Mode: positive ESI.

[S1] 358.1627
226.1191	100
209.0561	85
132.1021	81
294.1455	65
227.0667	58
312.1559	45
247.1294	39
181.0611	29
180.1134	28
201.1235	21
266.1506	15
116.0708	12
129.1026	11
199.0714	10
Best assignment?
C15H24N3O7+; most likely C15H23N3O7 as [M+H]+. No structure assigned. Estimated probability 0.82. Retention 2.0 min.
Assigned peaks: 116.0708 = C5H10NO2+; 129.1026 = C6H13N2O+; 132.1021 = C6H14NO2+; 180.1134 = C9H14N3O+; 181.0611 = C8H9N2O3+; 199.0714 = C8H11N2O4+; 201.1235 = C9H17N2O3+; 209.0561 = C9H9N2O4+; 226.1191 = C10H16N3O3+; 227.0667 = C9H11N2O5+; 247.1294 = C10H19N2O5+; 266.1506 = C13H20N3O3+ (C2H4O4 lost); 294.1455 = C14H20N3O4+ (CH2O2 + H2O lost); 312.1559 = C14H22N3O5+ (CH2O2 lost)

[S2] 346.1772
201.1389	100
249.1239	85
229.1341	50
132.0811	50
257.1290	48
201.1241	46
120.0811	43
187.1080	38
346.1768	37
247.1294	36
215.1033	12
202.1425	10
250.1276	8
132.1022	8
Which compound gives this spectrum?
Formula candidates: C18H24N3O4+ (score 0.54, explains 80%). If right, neutral C18H23N3O4, [M+H]+. Assuming C18H24N3O4+: fragments: 257.1290 C15H17N2O2+, 249.1239 C13H17N2O3+, 229.1341 C14H17N2O+, 215.1033 C9H15N2O4+, 201.1389 C13H17N2+, 201.1241 C9H17N2O3+, 187.1080 C8H15N2O3+, 132.1022 C6H14NO2+, 132.0811 C9H10N+, 120.0811 C8H10N+. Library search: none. Retention 2.0 min.

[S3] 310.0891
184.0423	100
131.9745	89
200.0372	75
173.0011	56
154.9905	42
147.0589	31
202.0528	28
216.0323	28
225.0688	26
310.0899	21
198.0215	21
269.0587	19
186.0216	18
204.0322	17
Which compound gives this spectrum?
Formula candidates: C10H20N3O4S2+ (score 0.20, explains 89%). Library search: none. Retention 2.1 min.

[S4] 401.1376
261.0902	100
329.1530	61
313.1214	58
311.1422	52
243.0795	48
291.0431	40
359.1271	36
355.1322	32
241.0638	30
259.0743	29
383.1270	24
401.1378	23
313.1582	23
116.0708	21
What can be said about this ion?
Likely iron adduct ion: FeC16H29N2O6+. Estimated probability 0.79. Retention 2.1 min.

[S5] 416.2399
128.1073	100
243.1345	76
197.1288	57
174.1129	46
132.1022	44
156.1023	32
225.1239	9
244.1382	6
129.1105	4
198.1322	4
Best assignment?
C19H34N3O7+; most likely C19H33N3O7 as [M+H]+. No structure assigned. Estimated probability 0.81. Retention 2.1 min.
Assigned peaks: 128.1073 = C7H14NO+; 132.1022 = C6H14NO2+; 156.1023 = C8H14NO2+; 174.1129 = C8H16NO3+; 197.1288 = C10H17N2O2+; 225.1239 = C11H17N2O3+; 243.1345 = C11H19N2O4+

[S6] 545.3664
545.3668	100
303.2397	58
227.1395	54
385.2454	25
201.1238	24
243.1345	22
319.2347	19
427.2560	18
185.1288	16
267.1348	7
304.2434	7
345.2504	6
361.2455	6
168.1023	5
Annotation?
[M+H]+ of C25H48N6O7; a weak lead is CC(=O)N(O)CCCCCNC(=O)CCC(=O)NCCCCCNC(=O)CCC(=O)N(O)CCCCCN or something close to it. Class: Fatty Acyls. Estimated probability 0.52. Retention 2.1 min.
Assigned peaks: 168.1023 = C9H14NO2+; 185.1288 = C9H17N2O2+; 201.1238 = C9H17N2O3+; 227.1395 = C11H19N2O3+; 243.1345 = C11H19N2O4+; 303.2397 = C14H31N4O3+; 319.2347 = C14H31N4O4+; 345.2504 = C16H33N4O4+; 361.2455 = C16H33N4O5+; 385.2454 = C18H33N4O5+; 427.2560 = C20H35N4O6+; 545.3668 = precursor
Ranked candidates for C25H48N6O7 [M+H]+: CC(=O)N(O)CCCCCNC(=O)CCC(=O)N(O)CCCCCNC(=O)CCC(=O)NCCCCCN 0.15; CC(=O)NCCCCCNC(=O)CCC(=O)N(O)CCCCCNC(=O)CCC(=O)N(O)CCCCCN 0.08; CC(=O)N(O)CCCCCNC(=O)CCC(=O)NCCCCCNC(=O)CCC(=O)N(O)CCCCCN 0.05; something else 0.72

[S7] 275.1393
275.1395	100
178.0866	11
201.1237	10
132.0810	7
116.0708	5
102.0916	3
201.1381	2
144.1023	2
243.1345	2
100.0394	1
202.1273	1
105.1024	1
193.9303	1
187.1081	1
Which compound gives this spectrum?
C15H19N2O3+; most likely C15H18N2O3 as [M+H]+. No structure assigned. This scan alone may not settle the call. Estimated probability 0.76. Retention 2.1 min.
Assigned peaks: 100.0394 = C4H6NO2+; 102.0916 = C5H12NO+; 105.1024 = C4H13N2O+; 116.0708 = C5H10NO2+; 132.0810 = C9H10N+; 144.1023 = C7H14NO2+; 178.0866 = C10H12NO2+ (C5H7NO lost); 187.1081 = C8H15N2O3+ (C7H4 lost); 201.1381 = C13H17N2+ (C2H2O3 lost); 275.1395 = precursor

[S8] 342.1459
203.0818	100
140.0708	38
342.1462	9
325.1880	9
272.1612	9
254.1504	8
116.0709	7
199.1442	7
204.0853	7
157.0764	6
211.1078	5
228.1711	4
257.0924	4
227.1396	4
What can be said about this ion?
By mass alone: 157.0764 C10H9N2+, 140.0708 C7H10NO2+, 116.0709 C5H10NO2+. No formula scored well. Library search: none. Retention 2.2 min.

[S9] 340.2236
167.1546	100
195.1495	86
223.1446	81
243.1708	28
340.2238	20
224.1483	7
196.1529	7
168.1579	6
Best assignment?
Best ion formula, uncertain: C17H30N3O4+. Estimated probability 0.78. Retention 2.2 min.
Assigned peaks: 167.1546 = C10H19N2+; 195.1495 = C11H19N2O+; 223.1446 = C12H19N2O2+; 243.1708 = C12H23N2O3+ (C5H7NO lost); 340.2238 = precursor

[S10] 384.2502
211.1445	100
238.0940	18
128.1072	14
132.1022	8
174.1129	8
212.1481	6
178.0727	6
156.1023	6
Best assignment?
C19H34N3O5+; most likely C19H33N3O5 as [M+H]+. No structure assigned. This scan alone may not settle the call. Estimated probability 0.86. Retention 2.2 min.
Assigned peaks: 128.1072 = C7H14NO+; 132.1022 = C6H14NO2+; 156.1023 = C8H14NO2+; 174.1129 = C8H16NO3+; 211.1445 = C11H19N2O2+

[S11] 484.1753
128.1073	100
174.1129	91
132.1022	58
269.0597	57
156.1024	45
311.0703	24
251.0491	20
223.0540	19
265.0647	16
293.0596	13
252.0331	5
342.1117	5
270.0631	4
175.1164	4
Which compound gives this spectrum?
By mass alone: 174.1129 C8H16NO3+, 156.1024 C8H14NO2+, 132.1022 C6H14NO2+, 128.1073 C7H14NO+. Formula candidates: C21H30N3O8S+ (score 0.14, explains 95%). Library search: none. Retention 2.3 min.

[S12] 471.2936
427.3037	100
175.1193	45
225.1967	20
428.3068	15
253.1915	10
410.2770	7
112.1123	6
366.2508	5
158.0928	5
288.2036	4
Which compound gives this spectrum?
Losses from the precursor: CO2 to 427.3037. By mass alone: 158.0928 C6H12N3O2+, 112.1123 C7H14N+. Formula candidates: C21H39N6O6+ (score 0.09, explains 89%). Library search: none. Retention 2.3 min.

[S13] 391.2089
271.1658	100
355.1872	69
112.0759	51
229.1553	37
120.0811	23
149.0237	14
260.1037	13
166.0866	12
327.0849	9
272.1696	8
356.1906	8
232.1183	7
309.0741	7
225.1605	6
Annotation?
Best ion formula, uncertain: C17H31N2O8+. Estimated probability 0.52. Retention 2.4 min.
Assigned peaks: 112.0759 = C6H10NO+; 120.0811 = C8H10N+; 149.0237 = C8H5O3+; 166.0866 = C9H12NO2+; 225.1605 = C12H21N2O2+; 229.1553 = C11H21N2O3+; 232.1183 = C10H18NO5+; 260.1037 = C15H16O4+•; 271.1658 = C13H23N2O4+; 355.1872 = C17H27N2O6+ (2 H2O lost)

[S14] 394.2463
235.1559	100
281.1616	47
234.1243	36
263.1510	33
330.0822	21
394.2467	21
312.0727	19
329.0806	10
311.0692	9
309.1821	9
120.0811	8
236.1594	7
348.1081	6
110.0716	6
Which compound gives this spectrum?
By mass alone: 120.0811 C8H10N+, 110.0716 C5H8N3+. Formula candidates: C19H32N5O4+ (score 0.23, explains 63%). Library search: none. Retention 2.5 min.

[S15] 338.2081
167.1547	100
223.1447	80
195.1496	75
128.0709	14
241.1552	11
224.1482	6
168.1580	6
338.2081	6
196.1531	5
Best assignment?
C17H28N3O4+; most likely C17H27N3O4 as [M+H]+. No structure assigned. Estimated probability 0.89. Retention 2.5 min.
Assigned peaks: 128.0709 = C6H10NO2+; 167.1547 = C10H19N2+; 195.1496 = C11H19N2O+; 223.1447 = C12H19N2O2+; 241.1552 = C12H21N2O3+ (C5H7NO lost); 338.2081 = precursor

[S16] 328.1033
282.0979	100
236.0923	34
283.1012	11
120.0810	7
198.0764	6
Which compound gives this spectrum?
[M+H]+ of C14H17NO8; best candidate, uncertain: O=C(O)CCC(NC(Cc1ccc(O)c(O)c1)C(=O)O)C(=O)O. Estimated probability 0.51. Retention 2.5 min.
Assigned peaks: 120.0810 = C8H10N+; 198.0764 = C9H12NO4+; 236.0923 = C12H14NO4+ (C2H4O4 lost); 282.0979 = C13H16NO6+ (CH2O2 lost)
Ranked candidates for C14H17NO8 [M+H]+: O=C(O)CCC(NC(Cc1ccc(O)c(O)c1)C(=O)O)C(=O)O 0.51; something else 0.49

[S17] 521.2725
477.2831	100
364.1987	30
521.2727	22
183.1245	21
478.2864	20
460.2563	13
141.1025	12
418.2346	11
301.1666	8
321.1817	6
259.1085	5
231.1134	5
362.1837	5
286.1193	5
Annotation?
Best ion formula, uncertain: C24H37N6O7+. Estimated probability 0.60. Retention 2.5 min.
Assigned peaks: 141.1025 = C7H13N2O+; 183.1245 = C8H15N4O+; 231.1134 = C13H15N2O2+; 259.1085 = C14H15N2O3+; 286.1193 = C15H16N3O3+; 301.1666 = C16H21N4O2+; 321.1817 = C17H25N2O4+; 364.1987 = C17H26N5O4+; 418.2346 = C22H32N3O5+; 460.2563 = C23H34N5O5+ (CH3NO2 lost); 477.2831 = C23H37N6O5+ (CO2 lost); 521.2727 = precursor

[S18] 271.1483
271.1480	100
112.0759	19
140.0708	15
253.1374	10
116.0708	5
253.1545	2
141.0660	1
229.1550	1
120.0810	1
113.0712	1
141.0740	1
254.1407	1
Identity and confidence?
Losses from the precursor: H2O to 253.1374. Formula candidates: C13H23N2O2S+ (score 0.53, explains 80%). If right, neutral C13H22N2O2S, [M+H]+. Assuming C13H23N2O2S+: assigned ions: 253.1374 C13H21N2OS+, 141.0660 C6H9N2O2+, 140.0708 C7H10NO2+, 120.0810 C8H10N+, 116.0708 C5H10NO2+, 113.0712 C5H9N2O+, 112.0759 C6H10NO+. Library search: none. Retention 2.5 min.

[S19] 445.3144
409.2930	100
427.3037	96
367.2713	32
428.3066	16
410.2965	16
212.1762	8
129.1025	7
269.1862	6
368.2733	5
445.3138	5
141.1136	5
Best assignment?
Losses from the precursor: H2O to 427.3037, 2 H2O to 409.2930. By mass alone: 141.1136 C6H13N4+, 129.1025 C6H13N2O+. Formula candidates: C20H41N6O5+ (score 0.11, explains 79%). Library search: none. Retention 2.5 min.

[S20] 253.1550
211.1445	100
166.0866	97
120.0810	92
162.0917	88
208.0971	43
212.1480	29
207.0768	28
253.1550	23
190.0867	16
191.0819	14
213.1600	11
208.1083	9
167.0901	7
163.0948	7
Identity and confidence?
C13H21N2O3+; most likely C13H17NO3 as [M+NH4]+. No structure assigned. Estimated probability 0.77. Retention 2.6 min.
Assigned peaks: 120.0810 = C8H10N+; 162.0917 = C10H12NO+ (C3H9NO2 lost); 166.0866 = C9H12NO2+ (C4H9NO lost); 190.0867 = C11H12NO2+ (C2H9NO lost); 191.0819 = C10H11N2O2+ (C3H10O lost); 208.0971 = C11H14NO3+ (C2H7N lost); 211.1445 = C11H19N2O2+ (C2H2O lost); 253.1550 = precursor
Ranked candidates for C13H17NO3 [M+NH4]+: Phe-C4:0, CCCC(=O)NC(Cc1ccccc1)C(=O)O 0.05; ethyl 2-acetamido-3-phenylpropanoate, CCOC(=O)C(Cc1ccccc1)NC(C)=O 0.05; something else 0.90

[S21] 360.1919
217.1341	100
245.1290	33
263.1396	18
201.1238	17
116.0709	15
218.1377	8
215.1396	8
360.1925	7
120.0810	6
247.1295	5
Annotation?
Likely Pro-Phe-Pro, O=C(NC(Cc1ccccc1)C(=O)N1CCCC1C(=O)O)C1CCCN1 or a close isomer (C19H25N3O4, [M+H]+). Estimated probability 0.72. Retention 2.6 min.
Assigned peaks: 116.0709 = C5H10NO2+; 120.0810 = C8H10N+; 201.1238 = C9H17N2O3+; 215.1396 = C10H19N2O3+; 217.1341 = C13H17N2O+; 245.1290 = C14H17N2O2+; 263.1396 = C14H19N2O3+ (C5H7NO lost); 360.1925 = precursor
Ranked candidates for C19H25N3O4 [M+H]+: Pro-Phe-Pro, O=C(NC(Cc1ccccc1)C(=O)N1CCCC1C(=O)O)C1CCCN1 0.72; Phe-Pro-Pro, NC(Cc1ccccc1)C(=O)N1CCCC1C(=O)N1CCCC1C(=O)O 0.08; something else 0.20

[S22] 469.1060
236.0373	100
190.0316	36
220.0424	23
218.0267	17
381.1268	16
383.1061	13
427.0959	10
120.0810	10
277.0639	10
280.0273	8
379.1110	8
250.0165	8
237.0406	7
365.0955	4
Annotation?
Losses from the precursor: C2H2O to 427.0959, C3H2O3 to 383.1061. By mass alone: 120.0810 C8H10N+. Formula candidates: C23H21N2O7S+ (score 0.37, explains 96%); C15H25N4O9S2+ (score 0.12, explains 100%); C17H22N2NaO12+ (score 0.08, explains 100%). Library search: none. Retention 2.6 min.

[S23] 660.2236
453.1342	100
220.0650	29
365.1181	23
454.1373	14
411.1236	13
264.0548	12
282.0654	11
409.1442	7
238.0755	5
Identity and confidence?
No formula scored well. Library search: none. Retention 2.6 min.

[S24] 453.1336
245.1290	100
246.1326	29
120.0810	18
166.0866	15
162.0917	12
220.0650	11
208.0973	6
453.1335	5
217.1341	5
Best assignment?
By mass alone: 166.0866 C9H12NO2+, 120.0810 C8H10N+. Commonly read as 120.0810 (phenylalanine immonium), though other structures fit. No formula scored well. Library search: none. Retention 2.6 min.

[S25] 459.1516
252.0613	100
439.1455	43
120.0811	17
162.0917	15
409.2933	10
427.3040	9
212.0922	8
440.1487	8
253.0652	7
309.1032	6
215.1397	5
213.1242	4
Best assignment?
Losses from the precursor: HF to 439.1455. By mass alone: 120.0811 C8H10N+. Commonly read as 120.0811 (phenylalanine immonium), though other structures fit. No formula scored well. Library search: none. Retention 2.6 min.

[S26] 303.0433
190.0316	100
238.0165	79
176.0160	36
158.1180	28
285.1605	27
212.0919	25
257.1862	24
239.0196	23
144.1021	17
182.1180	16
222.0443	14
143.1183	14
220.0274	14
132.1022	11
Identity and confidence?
Formula candidates: C14H11N2O4S+ (score 0.26, explains 45%). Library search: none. Retention 2.6 min.

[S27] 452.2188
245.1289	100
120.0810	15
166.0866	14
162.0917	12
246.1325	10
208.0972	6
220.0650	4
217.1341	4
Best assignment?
Best ion formula, uncertain: C25H30N3O5+. Estimated probability 0.69. Retention 2.7 min.
Assigned peaks: 120.0810 = C8H10N+; 162.0917 = C10H12NO+; 166.0866 = C9H12NO2+; 208.0972 = C11H14NO3+; 217.1341 = C13H17N2O+; 245.1289 = C14H17N2O2+

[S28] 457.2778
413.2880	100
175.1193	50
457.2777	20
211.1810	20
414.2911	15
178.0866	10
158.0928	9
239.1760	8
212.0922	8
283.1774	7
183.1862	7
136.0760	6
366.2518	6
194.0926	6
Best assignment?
Losses from the precursor: CO2 to 413.2880. By mass alone: 158.0928 C6H12N3O2+, 136.0760 C8H10NO+. No formula scored well. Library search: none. Retention 2.7 min.

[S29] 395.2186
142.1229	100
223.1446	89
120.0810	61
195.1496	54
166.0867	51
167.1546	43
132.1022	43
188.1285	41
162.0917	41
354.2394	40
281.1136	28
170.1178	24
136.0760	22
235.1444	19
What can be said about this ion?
Best ion formula, uncertain: C20H31N2O6+. Estimated probability 0.65. Retention 2.7 min.
Assigned peaks: 120.0810 = C8H10N+; 132.1022 = C6H14NO2+; 136.0760 = C8H10NO+; 142.1229 = C8H16NO+; 162.0917 = C10H12NO+; 166.0867 = C9H12NO2+; 167.1546 = C10H19N2+; 170.1178 = C9H16NO2+; 188.1285 = C9H18NO3+; 195.1496 = C11H19N2O+; 223.1446 = C12H19N2O2+; 235.1444 = C13H19N2O2+; 281.1136 = C13H17N2O5+

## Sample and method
Organism: Actinobacteria bacterium OV450
Instrument: Q Exactive
Sample metadata: material: culture supernatant; medium: R2A; strain: Actinobacteria bacterium OV450; extract: methanol-water (1:1); method: C18 reverse phase, positive mode, Q Exactive
Study: Populus trees 153 microbial isolates
